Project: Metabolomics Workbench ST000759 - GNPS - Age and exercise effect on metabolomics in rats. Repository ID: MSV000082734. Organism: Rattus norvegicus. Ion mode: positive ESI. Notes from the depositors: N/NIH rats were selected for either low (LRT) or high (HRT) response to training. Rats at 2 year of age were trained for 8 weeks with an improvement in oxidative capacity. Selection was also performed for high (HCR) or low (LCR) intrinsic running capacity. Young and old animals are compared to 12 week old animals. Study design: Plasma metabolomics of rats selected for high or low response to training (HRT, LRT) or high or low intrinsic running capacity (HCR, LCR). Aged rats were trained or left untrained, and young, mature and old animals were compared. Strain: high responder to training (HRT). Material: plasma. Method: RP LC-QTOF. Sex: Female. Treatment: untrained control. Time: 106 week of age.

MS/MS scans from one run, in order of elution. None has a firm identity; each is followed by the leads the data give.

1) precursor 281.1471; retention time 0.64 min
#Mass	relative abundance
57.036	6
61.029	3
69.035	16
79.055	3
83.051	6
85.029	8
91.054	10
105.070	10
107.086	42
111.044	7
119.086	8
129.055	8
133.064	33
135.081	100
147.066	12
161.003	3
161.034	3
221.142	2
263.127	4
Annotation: Small ions: 107.086 C8H11+, 85.029 C4H5O2+.

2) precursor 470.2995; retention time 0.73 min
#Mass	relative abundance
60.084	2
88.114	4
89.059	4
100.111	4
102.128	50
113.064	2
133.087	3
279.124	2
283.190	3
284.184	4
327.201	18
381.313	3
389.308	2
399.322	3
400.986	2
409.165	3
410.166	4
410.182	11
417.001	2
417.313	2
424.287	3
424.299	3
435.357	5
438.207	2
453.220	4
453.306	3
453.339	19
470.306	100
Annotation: Small ions: 102.128 C6H16N+, 89.059 C4H9O2+.

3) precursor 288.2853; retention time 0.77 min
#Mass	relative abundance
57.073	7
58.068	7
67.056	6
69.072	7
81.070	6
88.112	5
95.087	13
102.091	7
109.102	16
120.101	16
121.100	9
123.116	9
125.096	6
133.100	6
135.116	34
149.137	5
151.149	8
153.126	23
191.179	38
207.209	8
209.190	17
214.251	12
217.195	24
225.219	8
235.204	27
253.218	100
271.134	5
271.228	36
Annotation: Small ions: 88.112 C5H14N+, 81.070 C6H9+.

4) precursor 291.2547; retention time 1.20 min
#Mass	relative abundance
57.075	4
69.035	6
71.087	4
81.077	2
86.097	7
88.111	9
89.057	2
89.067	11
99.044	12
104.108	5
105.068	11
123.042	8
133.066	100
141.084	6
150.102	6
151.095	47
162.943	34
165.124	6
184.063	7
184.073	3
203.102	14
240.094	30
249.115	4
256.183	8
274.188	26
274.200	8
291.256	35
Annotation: Small ions: 88.111 C5H14N+, 86.097 C5H12N+.

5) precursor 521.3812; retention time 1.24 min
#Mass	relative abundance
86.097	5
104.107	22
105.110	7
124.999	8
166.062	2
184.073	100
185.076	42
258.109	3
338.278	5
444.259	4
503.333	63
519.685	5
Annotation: Small ions: 104.107 C5H14NO+, 86.097 C5H12N+. Often a marker: 104.107 (choline); isomers are possible.

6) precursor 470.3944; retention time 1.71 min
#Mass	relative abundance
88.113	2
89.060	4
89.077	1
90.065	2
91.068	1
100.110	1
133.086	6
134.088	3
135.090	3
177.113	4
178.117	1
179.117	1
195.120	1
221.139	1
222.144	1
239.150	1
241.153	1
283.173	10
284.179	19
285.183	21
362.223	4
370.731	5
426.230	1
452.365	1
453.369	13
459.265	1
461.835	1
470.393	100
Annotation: Neutral losses: NH3 to 453.369. Small ions: 89.060 C4H9O2+, 88.113 C5H14N+. Often a marker: 89.060 (polyethylene glycol unit); isomers are possible.

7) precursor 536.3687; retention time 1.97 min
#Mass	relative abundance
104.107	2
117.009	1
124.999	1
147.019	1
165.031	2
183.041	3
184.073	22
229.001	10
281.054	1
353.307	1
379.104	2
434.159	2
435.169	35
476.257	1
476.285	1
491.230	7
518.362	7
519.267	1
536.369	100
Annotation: Ion formula C27H55NO7P+; adduct and structure open.

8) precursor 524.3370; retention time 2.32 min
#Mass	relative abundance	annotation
60.084	3
86.098	6	C5H12N+
104.107	21	C5H14NO+
125.000	11	C2H6O4P+
166.063	6	C5H13NO3P+
184.073	64	C5H15NO4P+
258.110	9	C8H21NO6P+
341.306	18	C21H41O3+
447.288	9	C23H44O6P+ (loss of C2H7NO2)
506.360	100
522.706	9
Annotation: Ion C25H51NO8P+, likely [M+H]+ of C25H50NO8P; structure open. Estimated probability 0.74.

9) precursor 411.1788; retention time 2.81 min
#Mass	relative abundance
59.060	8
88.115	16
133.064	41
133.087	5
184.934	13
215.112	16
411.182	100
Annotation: Small ions: 133.087 C6H13O3+, 59.060 C2H7N2+.

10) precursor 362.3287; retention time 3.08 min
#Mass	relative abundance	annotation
57.073	4
71.087	4
81.071	2
85.102	3
95.086	4	C7H11+
109.102	2
123.116	2
253.252	23	C17H33O+
271.263	6	C17H35O2+ (loss of C3H9NO2)
327.289	100	C20H39O3+ (loss of H2O + NH3)
345.300	53	C20H41O4+ (loss of NH3)
362.327	16	C20H44NO4+ precursor
Annotation: Likely the lipid MG 17:0 (C20H40O4, [M+NH4]+). Estimated probability 0.83.

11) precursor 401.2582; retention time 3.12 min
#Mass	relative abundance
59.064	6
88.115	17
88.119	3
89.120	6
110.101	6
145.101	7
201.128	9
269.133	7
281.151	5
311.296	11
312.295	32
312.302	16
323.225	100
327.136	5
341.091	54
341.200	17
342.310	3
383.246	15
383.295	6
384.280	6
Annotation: Neutral losses: H2O to 383.246. Small ions: 145.101 C11H13+.

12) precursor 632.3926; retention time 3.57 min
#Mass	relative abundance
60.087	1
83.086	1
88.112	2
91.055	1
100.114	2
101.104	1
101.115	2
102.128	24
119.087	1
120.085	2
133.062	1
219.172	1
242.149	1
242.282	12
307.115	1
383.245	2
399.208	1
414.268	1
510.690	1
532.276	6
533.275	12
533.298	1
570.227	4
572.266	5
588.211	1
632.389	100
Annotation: Small ions: 102.128 C6H16N+, 88.112 C5H14N+.

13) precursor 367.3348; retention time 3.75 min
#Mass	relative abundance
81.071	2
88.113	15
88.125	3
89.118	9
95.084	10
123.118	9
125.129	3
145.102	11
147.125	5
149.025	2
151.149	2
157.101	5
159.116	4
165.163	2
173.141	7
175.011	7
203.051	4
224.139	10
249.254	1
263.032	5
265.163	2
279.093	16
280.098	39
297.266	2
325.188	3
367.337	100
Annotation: Small ions: 157.101 C12H13+, 147.125 C5H15N4O+, 145.102 C11H13+, 123.118 C9H15+, 88.113 C5H14N+.

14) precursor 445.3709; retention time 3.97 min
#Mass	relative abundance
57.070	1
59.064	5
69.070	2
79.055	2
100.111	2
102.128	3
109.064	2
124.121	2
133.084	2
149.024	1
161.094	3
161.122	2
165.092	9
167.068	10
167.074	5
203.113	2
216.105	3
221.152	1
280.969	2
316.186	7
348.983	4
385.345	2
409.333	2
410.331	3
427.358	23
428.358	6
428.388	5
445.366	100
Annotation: Neutral losses: H2O to 427.358, H2O + NH3 to 410.331. Small ions: 102.128 C6H16N+, 100.111 C6H14N+, 79.055 C6H7+, 69.070 C5H9+, 57.070 C4H9+.

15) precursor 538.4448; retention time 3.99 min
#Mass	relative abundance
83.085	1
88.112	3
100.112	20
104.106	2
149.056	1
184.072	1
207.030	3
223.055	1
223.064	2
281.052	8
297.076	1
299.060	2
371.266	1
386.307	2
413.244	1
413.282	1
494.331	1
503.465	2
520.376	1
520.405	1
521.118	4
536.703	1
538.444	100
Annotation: Small ions: 100.112 C6H14N+, 88.112 C5H14N+, 83.085 C6H11+.

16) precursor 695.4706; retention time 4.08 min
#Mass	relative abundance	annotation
219.174	74	C15H23O+
242.115	6
269.094	3
305.130	4	C19H17N2O2+
404.215	3
413.264	6	C21H37N2O6+
433.113	3
460.272	2
489.189	5
580.538	98
622.386	10	C36H52N3O6+ (loss of C4H11N)
637.112	4
664.284	3
676.299	3
678.424	9
678.449	24	C40H60N3O6+ (loss of NH3)
678.473	10
695.474	100	C40H63N4O6+ precursor
Annotation: Tentative composition C40H63N4O6+. Estimated probability 0.67.

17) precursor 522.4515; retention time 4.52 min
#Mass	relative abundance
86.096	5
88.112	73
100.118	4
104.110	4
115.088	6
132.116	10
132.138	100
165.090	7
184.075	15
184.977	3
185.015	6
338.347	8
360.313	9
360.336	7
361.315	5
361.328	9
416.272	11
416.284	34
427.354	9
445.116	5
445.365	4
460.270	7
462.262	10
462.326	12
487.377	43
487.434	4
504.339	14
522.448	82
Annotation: Small ions: 132.138 C7H18NO+, 88.112 C5H14N+, 86.096 C5H12N+.

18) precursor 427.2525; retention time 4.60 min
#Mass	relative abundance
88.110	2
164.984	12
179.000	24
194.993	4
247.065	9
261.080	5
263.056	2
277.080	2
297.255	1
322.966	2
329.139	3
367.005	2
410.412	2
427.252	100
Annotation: Formula candidates: C23H39O5S+ (52% of fragment height).

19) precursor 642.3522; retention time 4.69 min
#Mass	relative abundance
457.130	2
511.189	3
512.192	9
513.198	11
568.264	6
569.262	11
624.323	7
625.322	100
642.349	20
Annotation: Neutral losses: NH3 to 625.322. Formula candidates: C36H49N3NaO6+ (81% of fragment height); C39H46F2N3O3+ (84% of fragment height).
